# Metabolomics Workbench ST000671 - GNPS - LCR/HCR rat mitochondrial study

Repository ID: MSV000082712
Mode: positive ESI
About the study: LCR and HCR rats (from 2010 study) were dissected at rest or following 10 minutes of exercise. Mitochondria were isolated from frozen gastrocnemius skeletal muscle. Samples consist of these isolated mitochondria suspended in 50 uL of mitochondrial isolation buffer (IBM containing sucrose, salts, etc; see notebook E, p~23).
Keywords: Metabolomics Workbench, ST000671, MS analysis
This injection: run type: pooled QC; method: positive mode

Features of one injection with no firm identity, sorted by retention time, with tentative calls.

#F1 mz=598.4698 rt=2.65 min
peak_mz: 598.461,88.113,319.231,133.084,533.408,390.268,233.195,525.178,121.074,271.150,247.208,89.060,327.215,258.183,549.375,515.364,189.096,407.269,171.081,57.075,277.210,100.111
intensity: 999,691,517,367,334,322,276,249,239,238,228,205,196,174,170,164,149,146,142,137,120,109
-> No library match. No formula scored well. Small ions: 89.060 C4H9O2+, 88.113 C5H14N+. Commonly read as 89.060 (polyethylene glycol unit), though other structures fit.

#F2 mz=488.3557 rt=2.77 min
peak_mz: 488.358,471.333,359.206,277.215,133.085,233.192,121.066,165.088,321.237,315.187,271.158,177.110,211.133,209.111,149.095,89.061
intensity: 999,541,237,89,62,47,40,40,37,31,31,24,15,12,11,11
annotation: C26H50NO7+ precursor,C26H47O7+ (NH3 lost),C18H31O7+ (C8H19N lost),-,-,C16H25O+,C8H9O+,-,-,-,-,-,-,-,-,-
-> [M+NH4]+ of C26H46O7; a weak lead is CC(C)(C)CC(C)(C)c1ccc(OCCOCCOCCOCCOCCOCCO)cc1 or something close to it. Likely class: Benzene and substituted derivatives.
Chance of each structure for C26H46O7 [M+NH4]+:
CC(C)(C)CC(C)(C)c1ccc(OCCOCCOCCOCCOCCOCCO)cc1: 0.46
not listed: 0.54

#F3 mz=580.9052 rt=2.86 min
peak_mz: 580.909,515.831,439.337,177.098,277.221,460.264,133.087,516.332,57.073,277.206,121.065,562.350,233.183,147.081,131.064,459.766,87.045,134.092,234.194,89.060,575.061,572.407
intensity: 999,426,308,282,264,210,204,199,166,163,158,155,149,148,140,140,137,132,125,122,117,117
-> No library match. No formula scored well. Small ions: 133.087 C6H13O3+, 89.060 C4H9O2+, 87.045 C4H7O2+. Commonly read as 133.087 (polyethylene glycol unit), 89.060 (polyethylene glycol unit), though other structures fit.
